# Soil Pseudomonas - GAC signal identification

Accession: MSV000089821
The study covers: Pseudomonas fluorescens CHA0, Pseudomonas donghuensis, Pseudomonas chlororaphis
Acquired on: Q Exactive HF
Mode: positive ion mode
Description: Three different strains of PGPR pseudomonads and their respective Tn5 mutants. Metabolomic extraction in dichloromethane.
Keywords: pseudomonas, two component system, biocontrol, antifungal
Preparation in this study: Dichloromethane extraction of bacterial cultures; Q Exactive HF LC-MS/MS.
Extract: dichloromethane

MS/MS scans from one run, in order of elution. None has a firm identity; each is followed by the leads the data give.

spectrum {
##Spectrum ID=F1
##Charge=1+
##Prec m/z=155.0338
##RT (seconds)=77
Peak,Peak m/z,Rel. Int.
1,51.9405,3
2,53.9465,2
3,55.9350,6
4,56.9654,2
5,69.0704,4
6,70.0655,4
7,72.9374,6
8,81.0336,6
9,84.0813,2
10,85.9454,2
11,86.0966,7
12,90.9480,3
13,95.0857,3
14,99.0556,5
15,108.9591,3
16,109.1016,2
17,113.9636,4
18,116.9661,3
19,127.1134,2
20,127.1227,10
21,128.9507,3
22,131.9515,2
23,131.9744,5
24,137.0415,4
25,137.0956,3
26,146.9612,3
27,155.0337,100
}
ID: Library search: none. Formula: undetermined. Mass differences fit C2H2O3 to 81.0336. By mass alone: 81.0336 C5H5O+.

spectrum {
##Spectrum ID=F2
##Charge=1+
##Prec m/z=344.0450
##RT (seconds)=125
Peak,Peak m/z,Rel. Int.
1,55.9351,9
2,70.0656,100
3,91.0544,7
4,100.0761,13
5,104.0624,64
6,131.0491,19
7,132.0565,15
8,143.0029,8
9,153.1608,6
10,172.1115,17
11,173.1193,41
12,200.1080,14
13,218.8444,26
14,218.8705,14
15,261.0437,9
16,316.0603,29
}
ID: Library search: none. Formula: undetermined. By mass alone: 100.0761 C5H10NO+, 91.0544 C7H7+, 70.0656 C4H8N+. Possible markers: 70.0656 (proline immonium).

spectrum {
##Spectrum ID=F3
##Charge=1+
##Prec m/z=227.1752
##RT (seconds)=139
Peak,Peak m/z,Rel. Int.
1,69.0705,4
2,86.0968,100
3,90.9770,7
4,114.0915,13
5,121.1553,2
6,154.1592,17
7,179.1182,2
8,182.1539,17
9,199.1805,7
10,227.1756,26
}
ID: [M+H]+ of C12H22N2O2; a weak lead is Cyclo(L-leucyl-leucyl), CC(C)CC1NC(=O)C(CC(C)C)NC1=O or something close to it. Likely class: Carboxylic acids and derivatives.
Annotated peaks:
  m/z 227.1756 C12H23N2O2+ (precursor)
  m/z 199.1805 C11H23N2O+ loss of CO
  m/z 182.1539 C11H20NO+ loss of CH3NO
  m/z 154.1592 C10H20N+ loss of C2H3NO2
  m/z 114.0915 C6H12NO+
  m/z 86.0968 C5H12N+
Possible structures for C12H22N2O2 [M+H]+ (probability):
  50% Cyclo(L-leucyl-leucyl), CC(C)CC1NC(=O)C(CC(C)C)NC1=O
  4% Cyclo-(Leu-Ile), CCC(C)C1N=C(O)C(CC(C)C)N=C1O
  46% something else

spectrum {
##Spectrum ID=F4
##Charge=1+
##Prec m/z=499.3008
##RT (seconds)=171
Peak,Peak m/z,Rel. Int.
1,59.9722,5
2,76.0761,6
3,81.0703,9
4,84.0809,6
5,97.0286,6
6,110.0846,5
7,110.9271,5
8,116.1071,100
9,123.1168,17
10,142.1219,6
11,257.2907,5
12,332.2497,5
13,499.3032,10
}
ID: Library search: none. Formula: undetermined. By mass alone: 123.1168 C9H15+, 116.1071 C6H14NO+, 97.0286 C5H5O2+, 84.0809 C5H10N+, 81.0703 C6H9+, 76.0761 C3H10NO+.

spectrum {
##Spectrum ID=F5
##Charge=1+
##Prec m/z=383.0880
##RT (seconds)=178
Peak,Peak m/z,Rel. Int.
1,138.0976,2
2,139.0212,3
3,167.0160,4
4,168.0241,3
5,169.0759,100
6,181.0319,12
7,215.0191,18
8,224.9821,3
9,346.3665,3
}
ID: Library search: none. Candidate ion formulas, none certain: C20H19N2O2S2+ (score 0.44, explains 83%).

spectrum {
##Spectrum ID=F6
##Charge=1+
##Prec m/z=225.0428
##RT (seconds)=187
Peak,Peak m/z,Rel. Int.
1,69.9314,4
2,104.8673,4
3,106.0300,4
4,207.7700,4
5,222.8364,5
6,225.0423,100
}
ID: Reads as inorganic or metal-containing ion.

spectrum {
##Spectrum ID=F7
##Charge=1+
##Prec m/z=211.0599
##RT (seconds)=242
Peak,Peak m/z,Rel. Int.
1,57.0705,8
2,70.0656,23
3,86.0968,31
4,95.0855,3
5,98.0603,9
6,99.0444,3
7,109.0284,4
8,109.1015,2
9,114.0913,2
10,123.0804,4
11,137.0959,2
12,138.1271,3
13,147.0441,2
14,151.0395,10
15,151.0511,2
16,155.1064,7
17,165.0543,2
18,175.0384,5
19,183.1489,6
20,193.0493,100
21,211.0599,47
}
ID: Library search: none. Formula: undetermined. Mass differences fit H2O to 193.0493.

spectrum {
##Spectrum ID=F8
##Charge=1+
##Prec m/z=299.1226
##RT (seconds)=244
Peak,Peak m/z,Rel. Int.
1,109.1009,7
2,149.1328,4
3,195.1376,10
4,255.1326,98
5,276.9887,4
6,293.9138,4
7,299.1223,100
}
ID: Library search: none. Formula: undetermined. Mass differences fit CO2 to 255.1326. By mass alone: 109.1009 C8H13+.
